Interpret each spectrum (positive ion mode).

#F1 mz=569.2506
peaks = [(569.2502, 100, "C30H42KO8+ precursor"), (89.0596, 11), (73.0285, 4, "C3H5O2+"), (189.1083, 3)]
Interpretation: Ion formula probably C30H42KO8+. Confidence 0.56. Retention time: 7.2 min.

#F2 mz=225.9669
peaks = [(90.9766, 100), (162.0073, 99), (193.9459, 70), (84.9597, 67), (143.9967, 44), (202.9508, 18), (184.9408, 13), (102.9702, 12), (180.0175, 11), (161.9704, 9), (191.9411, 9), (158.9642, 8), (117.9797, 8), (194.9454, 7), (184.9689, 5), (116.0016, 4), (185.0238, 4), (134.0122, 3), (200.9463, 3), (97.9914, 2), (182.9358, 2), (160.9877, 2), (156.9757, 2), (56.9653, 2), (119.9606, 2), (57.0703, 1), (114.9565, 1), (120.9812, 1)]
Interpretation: Likely inorganic or metal-containing ion. Confidence 0.80. Retention time: 6.5 min.

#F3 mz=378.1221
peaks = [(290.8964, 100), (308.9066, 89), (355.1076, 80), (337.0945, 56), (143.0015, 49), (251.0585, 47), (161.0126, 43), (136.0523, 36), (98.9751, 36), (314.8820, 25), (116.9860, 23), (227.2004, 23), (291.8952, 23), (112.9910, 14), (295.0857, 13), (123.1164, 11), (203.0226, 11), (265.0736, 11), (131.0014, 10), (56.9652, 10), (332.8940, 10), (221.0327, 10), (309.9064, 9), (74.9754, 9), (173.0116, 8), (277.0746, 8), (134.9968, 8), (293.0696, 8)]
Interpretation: Likely metal adduct ion. Confidence 0.61. Retention time: 5.3 min.

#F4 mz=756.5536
peaks = [(184.0734, 100, "C5H15NO4P+"), (327.1262, 81), (146.9817, 75), (275.1300, 50, "C19H17NO+•"), (86.0964, 39, "C5H12N+"), (329.1221, 28), (328.1288, 26), (165.0913, 19, "C10H13O2+"), (95.0856, 14, "C7H11+"), (276.1326, 10), (57.0704, 9, "C4H9+"), (310.1002, 9), (573.4868, 7, "C37H65O4+"), (71.0858, 6, "C5H11+"), (85.1008, 5, "C6H13+"), (633.7192, 5), (83.0858, 5, "C6H11+"), (274.1237, 5, "C19H16NO+"), (109.1016, 5, "C8H13+"), (519.6045, 4), (81.0698, 4, "C6H9+"), (173.9944, 4, "C5H5NO4P+"), (220.0636, 4), (152.8141, 4)]
Interpretation: Likely the lipid PC 34:3 (C42H78NO8P, [M+H]+). Confidence 0.85. Retention time: 8.1 min.

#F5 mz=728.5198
peaks = [(146.9816, 100, "C2H5NaO4P+"), (86.0966, 54, "C5H12N+"), (545.4541, 12), (59.0496, 10, "C3H7O+"), (669.4424, 9), (71.0859, 8, "C5H11+"), (488.8471, 7), (95.0859, 7, "C7H11+"), (98.8653, 6), (178.1989, 6), (67.0544, 5, "C5H7+"), (57.0704, 5, "C4H9+")]
Interpretation: C38H76NNaO8P+; most likely C38H76NO8P as [M+Na]+. No structure assigned. Likely class: Glycerophospholipids. Confidence 0.74. Retention time: 9.1 min.

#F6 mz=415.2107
peaks = [(133.0648, 100, "C9H9O+"), (89.0597, 57), (133.0858, 23), (119.0857, 20, "C9H11+"), (368.8741, 8), (95.0492, 6, "C6H7O+"), (177.1122, 5), (134.0678, 5), (113.0596, 5, "C6H9O2+"), (281.1380, 3), (392.8591, 3), (374.8485, 3), (131.0703, 3), (135.0806, 3), (87.0440, 2), (107.0855, 2), (73.0287, 2), (369.7109, 1), (83.0493, 1), (175.1480, 1), (86.0960, 1), (50.9482, 1), (64.9551, 1)]
Interpretation: [M+H]+ of C24H30O6; a weak lead is Dimethyldibenzylidene sorbitol, Cc1ccc(C2OC3COC(c4ccc(C)c(C)c4)OC3C(C(O)CO)O2)cc1C or something close to it. Confidence 0.58. Retention time: 6.0 min.
Possible structures for C24H30O6 [M+H]+ (probability): Dimethyldibenzylidene sorbitol, Cc1ccc(C2OC3COC(c4ccc(C)c(C)c4)OC3C(C(O)CO)O2)cc1C, p=0.31; CCc1ccc(C2OC3COC(c4ccc(CC)cc4)OC3C(C(O)CO)O2)cc1, p=0.08; Cc1ccc(C2OC3COC(c4ccc(C)cc4C)OC3C(C(O)CO)O2)c(C)c1, p=0.06; Cc1cc(C)cc(C2OC3COC(c4cc(C)cc(C)c4)OC3C(C(O)CO)O2)c1, p=0.05; Cc1ccc(C2OCC(C(O)C(O)C3COC(c4ccc(C)c(C)c4)O3)O2)cc1C, p=0.04; something else, p=0.46

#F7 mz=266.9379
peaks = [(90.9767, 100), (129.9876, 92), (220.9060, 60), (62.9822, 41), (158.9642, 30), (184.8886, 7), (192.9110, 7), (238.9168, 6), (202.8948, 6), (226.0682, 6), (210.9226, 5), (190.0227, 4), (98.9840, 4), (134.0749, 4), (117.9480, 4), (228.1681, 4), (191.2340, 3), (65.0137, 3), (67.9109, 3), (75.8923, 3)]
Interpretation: Likely inorganic or metal-containing ion. Confidence 0.80. Retention time: 8.5 min.

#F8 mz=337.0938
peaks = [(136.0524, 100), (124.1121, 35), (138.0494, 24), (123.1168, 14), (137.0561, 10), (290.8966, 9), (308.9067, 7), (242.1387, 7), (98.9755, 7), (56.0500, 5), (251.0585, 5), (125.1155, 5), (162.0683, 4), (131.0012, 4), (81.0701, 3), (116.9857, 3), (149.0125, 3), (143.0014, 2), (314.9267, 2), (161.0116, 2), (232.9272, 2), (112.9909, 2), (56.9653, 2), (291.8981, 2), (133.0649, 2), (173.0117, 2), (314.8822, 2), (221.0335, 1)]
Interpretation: Low-mass fragments fit 124.1121 C8H14N+, 123.1168 C9H15+, 56.0500 C3H6N+. Retention time: 5.3 min.

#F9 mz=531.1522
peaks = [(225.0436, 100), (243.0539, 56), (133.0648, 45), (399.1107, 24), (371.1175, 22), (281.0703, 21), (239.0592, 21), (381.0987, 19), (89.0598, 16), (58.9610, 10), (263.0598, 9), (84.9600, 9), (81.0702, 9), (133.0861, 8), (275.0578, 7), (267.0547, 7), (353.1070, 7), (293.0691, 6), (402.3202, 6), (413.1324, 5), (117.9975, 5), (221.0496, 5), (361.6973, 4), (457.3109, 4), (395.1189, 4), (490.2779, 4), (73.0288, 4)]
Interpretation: Losses from the precursor: C5H8O4 to 399.1107. Low-mass fragments fit 133.0861 C6H13O3+, 89.0598 C4H9O2+, 81.0702 C6H9+. Possible markers: 89.0598 (polyethylene glycol unit). Retention time: 4.8 min.

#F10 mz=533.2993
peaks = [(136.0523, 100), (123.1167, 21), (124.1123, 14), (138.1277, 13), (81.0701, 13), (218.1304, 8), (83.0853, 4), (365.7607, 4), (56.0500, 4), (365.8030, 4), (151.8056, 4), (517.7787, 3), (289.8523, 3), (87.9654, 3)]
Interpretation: Ranked ion formulas (unconfirmed): C32H41N2O5+ (score 0.08, explains 74%). Low-mass fragments fit 138.1277 C9H16N+, 124.1123 C8H14N+, 123.1167 C9H15+, 81.0701 C6H9+. Retention time: 7.5 min.

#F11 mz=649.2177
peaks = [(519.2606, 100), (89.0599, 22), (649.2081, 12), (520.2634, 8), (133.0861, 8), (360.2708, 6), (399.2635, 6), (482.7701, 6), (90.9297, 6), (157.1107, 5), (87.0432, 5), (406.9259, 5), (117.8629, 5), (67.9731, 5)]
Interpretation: Low-mass fragments fit 133.0861 C6H13O3+, 89.0599 C4H9O2+. Possible markers: 89.0599 (polyethylene glycol unit). Retention time: 7.1 min.

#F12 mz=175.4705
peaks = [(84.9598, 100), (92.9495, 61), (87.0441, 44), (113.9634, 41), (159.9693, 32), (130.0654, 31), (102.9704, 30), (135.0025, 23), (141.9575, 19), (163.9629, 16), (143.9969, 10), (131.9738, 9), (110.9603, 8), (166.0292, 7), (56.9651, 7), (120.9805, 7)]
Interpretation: Unassigned. Retention time: 7.2 min.

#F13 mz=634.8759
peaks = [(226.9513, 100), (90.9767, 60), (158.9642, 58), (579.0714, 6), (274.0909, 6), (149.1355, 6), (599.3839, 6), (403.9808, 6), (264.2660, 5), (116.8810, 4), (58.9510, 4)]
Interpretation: Likely inorganic or metal-containing ion. Confidence 0.80. Retention time: 8.1 min.

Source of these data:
Mass spectrometer: Q Exactive
Study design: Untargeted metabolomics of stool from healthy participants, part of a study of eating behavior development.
Method: C18 RP-UHPLC, Q Exactive, positive mode
Run type: blank
Data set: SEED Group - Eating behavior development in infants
Tags: Metabolomics
